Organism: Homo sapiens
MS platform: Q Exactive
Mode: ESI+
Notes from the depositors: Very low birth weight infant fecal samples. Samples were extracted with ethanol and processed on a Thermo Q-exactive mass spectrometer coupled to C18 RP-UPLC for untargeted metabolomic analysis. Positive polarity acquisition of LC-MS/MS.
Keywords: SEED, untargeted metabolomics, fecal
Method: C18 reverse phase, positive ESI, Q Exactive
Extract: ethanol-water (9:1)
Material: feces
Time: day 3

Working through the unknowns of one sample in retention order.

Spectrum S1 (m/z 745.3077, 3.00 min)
584.2587 15
583.2554 37 C33H35N4O6+
299.1385 9 C17H19N2O3+
298.1262 16
297.1228 100 C17H17N2O3+
285.1231 2
279.1124 4 C17H15N2O2+
271.1073 3
269.1287 4
253.1335 3
227.1175 2
89.0598 2
Assignment: Best ion formula, uncertain: C39H45N4O11+.

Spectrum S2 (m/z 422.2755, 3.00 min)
388.2411 24
387.2380 100 C20H35O7+
369.2271 23 C20H33O6+
245.1382 47 C12H21O5+
227.1278 40 C12H19O4+
217.1436 40 C11H21O4+
189.1121 66 C9H17O4+
171.1016 16 C9H15O3+
143.1068 14 C8H15O2+
125.0961 88 C8H13O+
107.0856 23 C8H11+
97.1012 59 C7H13+
83.0857 19 C6H11+
55.0548 16 C4H7+
Assignment: Best ion formula, uncertain: C20H40NO8+.

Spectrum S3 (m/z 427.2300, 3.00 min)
427.2274 100 precursor
161.0961 13 C11H13O+
133.1011 15 C10H13+
125.0961 13 C8H13O+
123.0805 13 C8H11O+
119.0855 14 C9H11+
109.1012 14 C8H13+
107.0856 20 C8H11+
99.0441 20 C5H7O2+
95.0856 22 C7H11+
93.0699 18 C7H9+
85.0285 26 C4H5O2+
81.0701 17 C6H9+
59.0496 41 C3H7O+
Assignment: Likely formula C20H36O8 ([M+Na]+, ion C20H36NaO8+). This scan alone may not settle the call.

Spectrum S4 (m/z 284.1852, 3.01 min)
211.1326 19 C12H19O3+
193.1222 44 C12H17O2+
163.0755 100
147.1169 20 C11H15+
133.0859 45
121.1013 19 C9H13+
105.0335 25 C7H5O+
95.0855 29 C7H11+
95.0492 21 C6H7O+
89.0598 100
83.0857 25 C6H11+
81.0700 25 C6H9+
81.0337 35 C5H5O+
59.0496 41 C3H7O+
Assignment: Likely formula C15H22O4 ([M+NH4]+, ion C15H26NO4+). This scan alone may not settle the call.

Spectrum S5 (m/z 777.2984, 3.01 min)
461.1527 2
303.1333 5 C16H19N2O4+
300.1418 18
299.1383 100 C17H19N2O3+
286.1265 4
285.1229 23 C16H17N2O3+
271.1437 3
243.1126 8 C14H15N2O2+
89.0597 2
Assignment: Best ion formula, uncertain: C39H45N4O13+. Likely class: Tetrapyrroles and derivatives.

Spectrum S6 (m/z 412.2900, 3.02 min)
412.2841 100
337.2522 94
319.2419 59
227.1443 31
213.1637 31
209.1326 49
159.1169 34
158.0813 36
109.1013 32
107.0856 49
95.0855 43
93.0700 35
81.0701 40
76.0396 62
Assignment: Small ions: 159.1169 C12H15+, 109.1013 C8H13+, 107.0856 C8H11+, 95.0855 C7H11+, 93.0700 C7H9+, 81.0701 C6H9+, 76.0396 C2H6NO2+.

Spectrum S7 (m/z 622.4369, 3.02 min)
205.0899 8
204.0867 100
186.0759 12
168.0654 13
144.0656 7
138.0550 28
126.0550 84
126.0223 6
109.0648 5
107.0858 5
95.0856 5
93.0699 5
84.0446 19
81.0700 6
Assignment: Small ions: 144.0656 C6H10NO3+, 107.0858 C8H11+, 84.0446 C4H6NO+, 81.0700 C6H9+. Candidate ion formulas, none certain: C32H66NO6P2+ (100% of fragment height).

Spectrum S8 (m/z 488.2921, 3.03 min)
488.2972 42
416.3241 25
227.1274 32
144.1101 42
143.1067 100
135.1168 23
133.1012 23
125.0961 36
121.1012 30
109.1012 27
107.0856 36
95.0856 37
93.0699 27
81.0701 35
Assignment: Small ions: 135.1168 C10H15+, 133.1012 C10H13+, 121.1012 C9H13+, 109.1012 C8H13+, 107.0856 C8H11+, 95.0856 C7H11+, 93.0699 C7H9+, 81.0701 C6H9+.

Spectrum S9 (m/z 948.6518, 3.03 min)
464.2830 100
430.2962 17 C26H40NO4+
415.2326 13 C21H35O8+
412.2853 27 C26H38NO3+
339.2680 15 C24H35O+
337.2534 14 C24H33O+
245.1378 25 C12H21O5+
227.1276 17 C12H19O4+
201.1636 17 C15H21+
126.0221 28
93.0700 13 C7H9+
81.0700 15 C6H9+
81.0337 25 C5H5O+
79.0545 14 C6H7+
Assignment: [2M+NH4]+ of C26H43NO6; probably glycocholic acid, CC(CCC(=O)NCC(=O)O)C1CCC2C3C(O)CC4CC(O)CCC4(C)C3CC(O)C12C or a near isomer. Likely class: Steroids and steroid derivatives. This ion alone may not settle the call.

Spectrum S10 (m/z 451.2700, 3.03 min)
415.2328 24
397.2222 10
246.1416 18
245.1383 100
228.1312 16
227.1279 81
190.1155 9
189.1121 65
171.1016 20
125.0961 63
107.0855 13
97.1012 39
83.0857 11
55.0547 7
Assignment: Small ions: 107.0855 C8H11+, 97.1012 C7H13+, 83.0857 C6H11+, 55.0547 C4H7+. Candidate ion formulas, none certain: C25H39O7+ (81% of fragment height); C26H35N4O3+ (84% of fragment height).

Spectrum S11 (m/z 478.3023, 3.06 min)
443.2657 11 C23H39O8+
227.1275 11 C12H19O4+
145.1012 9 C11H13+
133.1012 10 C10H13+
125.0962 16 C8H13O+
109.1013 12 C8H13+
107.0856 15 C8H11+
101.0598 10 C5H9O2+
95.0856 14 C7H11+
93.0701 11 C7H9+
83.0493 16 C5H7O+
81.0701 14 C6H9+
59.0497 100 C3H7O+
55.0548 10 C4H7+
Assignment: Likely formula C23H40O9 ([M+NH4]+, ion C23H44NO9+).

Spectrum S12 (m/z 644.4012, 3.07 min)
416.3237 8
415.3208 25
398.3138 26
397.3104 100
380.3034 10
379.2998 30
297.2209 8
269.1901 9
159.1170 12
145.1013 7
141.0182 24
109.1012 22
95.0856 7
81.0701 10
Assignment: Likely formula C33H54O11 ([M+NH4]+, ion C33H58NO11+).

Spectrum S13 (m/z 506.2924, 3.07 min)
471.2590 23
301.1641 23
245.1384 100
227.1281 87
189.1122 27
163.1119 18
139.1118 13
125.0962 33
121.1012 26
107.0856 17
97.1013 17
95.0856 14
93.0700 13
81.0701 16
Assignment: Small ions: 121.1012 C9H13+, 107.0856 C8H11+, 97.1013 C7H13+, 95.0856 C7H11+, 93.0700 C7H9+, 81.0701 C6H9+. Candidate ion formulas, none certain: C28H44NO5S+ (96% of fragment height).

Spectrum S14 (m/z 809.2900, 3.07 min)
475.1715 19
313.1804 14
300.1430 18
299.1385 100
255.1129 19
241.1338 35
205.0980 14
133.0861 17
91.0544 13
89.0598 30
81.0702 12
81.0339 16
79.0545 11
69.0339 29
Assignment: Small ions: 91.0544 C7H7+, 89.0598 C4H9O2+, 81.0702 C6H9+, 79.0545 C6H7+, 69.0339 C4H5O+.

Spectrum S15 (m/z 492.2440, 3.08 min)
355.1758 9 C18H27O7+
295.1537 11 C16H23O5+
235.1330 34 C14H19O3+
176.1153 11
175.1120 87 C12H15O+
157.1015 28 C12H13+
133.1013 31 C10H13+
131.0857 23 C10H11+
129.0700 10 C10H9+
118.0734 9
117.0700 100 C9H9+
105.0700 12 C8H9+
95.0493 46 C6H7O+
91.0544 14 C7H7+
Assignment: Likely formula C22H34O11 ([M+NH4]+, ion C22H38NO11+).

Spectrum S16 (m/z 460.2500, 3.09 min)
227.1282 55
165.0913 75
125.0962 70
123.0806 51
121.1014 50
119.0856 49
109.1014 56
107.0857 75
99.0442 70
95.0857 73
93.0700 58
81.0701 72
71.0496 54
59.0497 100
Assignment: Small ions: 121.1014 C9H13+, 119.0856 C9H11+, 109.1014 C8H13+, 107.0857 C8H11+, 95.0857 C7H11+, 93.0700 C7H9+, 81.0701 C6H9+, 71.0496 C4H7O+, 59.0497 C3H7O+. Candidate ion formulas, none certain: C29H34NO4+ (100% of fragment height).

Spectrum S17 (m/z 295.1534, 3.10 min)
277.2160 31
235.1331 100 C14H19O3+
175.1120 71 C12H15O+
133.1013 58 C10H13+
131.0856 34 C10H11+
127.1118 28 C8H15O+
121.1014 24 C9H13+
119.0857 25 C9H11+
109.1013 21 C8H13+
107.0857 38 C8H11+
105.0701 28 C8H9+
95.0857 39 C7H11+
93.0701 29 C7H9+
81.0702 33 C6H9+
Assignment: Likely formula C16H22O5 ([M+H]+, ion C16H23O5+).
Structure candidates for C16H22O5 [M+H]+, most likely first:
CC(=O)OCC1=C2CCCC(OC(C)=O)C2(C)CCC1=O (7%)
CC(=O)OC1CCC(OC(C)=O)C2(C)CCC(=O)C(C)=C12 (4%)
not listed (89%)

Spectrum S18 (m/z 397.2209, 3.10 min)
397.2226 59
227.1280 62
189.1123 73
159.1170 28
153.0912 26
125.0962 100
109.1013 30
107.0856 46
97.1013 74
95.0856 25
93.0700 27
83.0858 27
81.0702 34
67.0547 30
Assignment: Small ions: 159.1170 C12H15+, 109.1013 C8H13+, 107.0856 C8H11+, 97.1013 C7H13+, 95.0856 C7H11+, 93.0700 C7H9+, 83.0858 C6H11+, 81.0702 C6H9+, 67.0547 C5H7+. Candidate ion formulas, none certain: C21H33O7+ (100% of fragment height).

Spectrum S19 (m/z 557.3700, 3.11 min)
165.0912 58 C10H13O2+
147.1169 52 C11H15+
145.1014 48 C11H13+
143.1067 55 C8H15O2+
133.1014 65 C10H13+
125.0962 72 C8H13O+
121.1013 58 C9H13+
119.0856 53 C9H11+
109.1013 91 C8H13+
107.0857 92 C8H11+
95.0856 90 C7H11+
93.0700 74 C7H9+
81.0701 100 C6H9+
69.0703 46 C5H9+
Assignment: Likely formula C30H52O9 ([M+H]+, ion C30H53O9+).

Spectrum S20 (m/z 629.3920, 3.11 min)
400.3296 10
399.3263 37 C27H43O2+
382.3191 29
381.3158 100
363.3055 14
255.2108 10 C19H27+
253.1952 10 C19H25+
213.1640 11 C16H21+
159.1171 14 C12H15+
145.1014 15 C11H13+
141.0183 39 C6H5O4+
109.1013 21 C8H13+
95.0856 10 C7H11+
81.0701 14 C6H9+
Assignment: Likely formula C33H56O11 ([M+H]+, ion C33H57O11+). Likely class: Steroids and steroid derivatives.

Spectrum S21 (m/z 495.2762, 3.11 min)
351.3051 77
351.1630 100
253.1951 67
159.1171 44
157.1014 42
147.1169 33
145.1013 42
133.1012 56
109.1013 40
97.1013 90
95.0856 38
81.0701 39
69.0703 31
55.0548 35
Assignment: Candidate ion formulas, none certain: C27H43O6S+ (93% of fragment height). Under C27H43O6S+: fragment formulas: 351.3051 C26H39+, 351.1630 C19H27O4S+, 253.1951 C19H25+, 159.1171 C12H15+, 157.1014 C12H13+, 147.1169 C11H15+, 145.1013 C11H13+, 133.1012 C10H13+, 109.1013 C8H13+, 97.1013 C7H13+, 95.0856 C7H11+, 81.0701 C6H9+, 69.0703 C5H9+, 55.0548 C4H7+. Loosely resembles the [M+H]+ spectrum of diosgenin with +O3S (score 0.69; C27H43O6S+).

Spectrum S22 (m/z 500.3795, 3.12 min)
447.3547 3
233.1747 4 C12H25O4+
175.1331 13 C9H19O3+
126.0221 3
121.1013 3
117.0911 37 C6H13O2+
115.0754 4
107.0856 3
99.0806 3
95.0856 3
85.0286 3
81.0701 3
59.0497 100 C3H7O+
57.0340 7 C3H5O+
Assignment: Tentatively PPG (8), CC(O)COC(C)COC(C)COC(C)COC(C)COC(C)COC(C)COC(C)CO (C24H50O9, [M+NH4]+).
Structure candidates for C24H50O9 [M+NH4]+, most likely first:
PPG (8), CC(O)COC(C)COC(C)COC(C)COC(C)COC(C)COC(C)COC(C)CO (57%)
CC(O)COC(C)COC(C)COC(C)COCC(C)OCC(C)OCC(C)OCC(C)O (8%)
not listed (35%)

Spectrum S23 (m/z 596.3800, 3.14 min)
464.2834 15 C22H42NO9+
205.0903 8
204.0869 100 C8H14NO5+
186.0763 19 C8H12NO4+
168.0657 19 C8H10NO3+
144.0657 10 C6H10NO3+
138.0551 47 C7H8NO2+
127.0586 5
126.0551 84 C6H8NO2+
126.0222 12
107.0856 5 C8H11+
95.0856 4 C7H11+
84.0446 20 C4H6NO+
81.0701 5 C6H9+
Assignment: Tentatively CC(=O)NC1C(OC2CC3C4CCC(C(C)CCC(=O)O)C4(C)CCC3C3(C)CCC(O)CC23)OC(CO)C(O)C1O or a related isomer (C32H53NO9, [M+H]+). Likely class: Steroids and steroid derivatives.
Structure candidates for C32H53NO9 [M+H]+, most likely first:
CC(=O)NC1C(OC2CC3C4CCC(C(C)CCC(=O)O)C4(C)CCC3C3(C)CCC(O)CC23)OC(CO)C(O)C1O (11%)
CC(=O)NC1C(OC2CCC3(C)C(C2)CC(O)C2C3CCC3(C)C(C(C)CCC(=O)O)CCC23)OC(CO)C(O)C1O (8%)
CC(=O)NC1C(OC2CC3CC(O)CCC3(C)C3CCC4(C)C(C(C)CCC(=O)O)CCC4C23)OC(CO)C(O)C1O (5%)
CC(=O)NC1C(OC2CCC3(C)C(CCC4C3CC(O)C3(C)C(C(C)CCC(=O)O)CCC43)C2)OC(CO)C(O)C1O (5%)
CC(=O)NC1C(OC2CCC3(C)C(C2)C(O)CC2C4CCC(C(C)CCC(=O)O)C4(C)CCC23)OC(CO)C(O)C1O (4%)
not listed (67%)

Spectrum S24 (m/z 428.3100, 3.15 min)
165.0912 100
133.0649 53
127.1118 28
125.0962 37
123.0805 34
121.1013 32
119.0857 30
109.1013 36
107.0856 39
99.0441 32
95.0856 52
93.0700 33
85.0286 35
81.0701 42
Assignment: Small ions: 121.1013 C9H13+, 119.0857 C9H11+, 109.1013 C8H13+, 107.0856 C8H11+, 95.0856 C7H11+, 93.0700 C7H9+, 85.0286 C4H5O2+, 81.0701 C6H9+.

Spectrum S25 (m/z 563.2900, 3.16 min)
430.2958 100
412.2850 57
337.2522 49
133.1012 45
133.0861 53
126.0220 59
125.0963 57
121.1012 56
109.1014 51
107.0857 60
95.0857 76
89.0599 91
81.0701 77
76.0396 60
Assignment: Small ions: 133.1012 C10H13+, 121.1012 C9H13+, 109.1014 C8H13+, 107.0857 C8H11+, 95.0857 C7H11+, 89.0599 C4H9O2+, 81.0701 C6H9+, 76.0396 C2H6NO2+.

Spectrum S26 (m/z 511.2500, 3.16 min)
511.2502 100 precursor
159.1171 27 C12H15+
133.1013 33 C10H13+
125.0962 29 C8H13O+
121.1013 33 C9H13+
119.0857 33 C9H11+
109.1013 30 C8H13+
107.0856 41 C8H11+
99.0441 27 C5H7O2+
95.0857 50 C7H11+
93.0700 36 C7H9+
85.0650 23 C5H9O+
85.0286 37 C4H5O2+
81.0702 52 C6H9+
Assignment: Likely formula C24H40O10 ([M+Na]+, ion C24H40NaO10+). This ion alone may not settle the call.

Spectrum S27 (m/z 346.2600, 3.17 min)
311.2208 16 C18H31O4+
294.2143 14
293.2108 61 C18H29O3+
212.1366 15
211.1331 100
193.1224 45
157.1225 13 C9H17O2+
141.0910 13 C8H13O2+
125.0962 17 C8H13O+
97.1013 13 C7H13+
95.0492 13 C6H7O+
83.0857 20 C6H11+
81.0701 13 C6H9+
81.0338 18 C5H5O+
Assignment: Likely formula C18H32O5 ([M+NH4]+, ion C18H36NO5+).

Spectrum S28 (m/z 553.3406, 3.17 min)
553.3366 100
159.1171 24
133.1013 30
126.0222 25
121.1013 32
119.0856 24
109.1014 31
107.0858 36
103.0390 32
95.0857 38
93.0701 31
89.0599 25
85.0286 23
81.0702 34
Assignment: Best ion formula, uncertain: C30H50NO6S+. What was isolated is the M+1 isotope of that ion.

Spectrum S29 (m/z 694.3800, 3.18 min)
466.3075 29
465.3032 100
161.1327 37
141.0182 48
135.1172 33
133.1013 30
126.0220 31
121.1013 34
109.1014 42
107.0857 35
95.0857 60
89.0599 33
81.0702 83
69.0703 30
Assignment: Small ions: 161.1327 C12H17+, 135.1172 C10H15+, 133.1013 C10H13+, 121.1013 C9H13+, 109.1014 C8H13+, 107.0857 C8H11+, 95.0857 C7H11+, 89.0599 C4H9O2+, 81.0702 C6H9+, 69.0703 C5H9+.
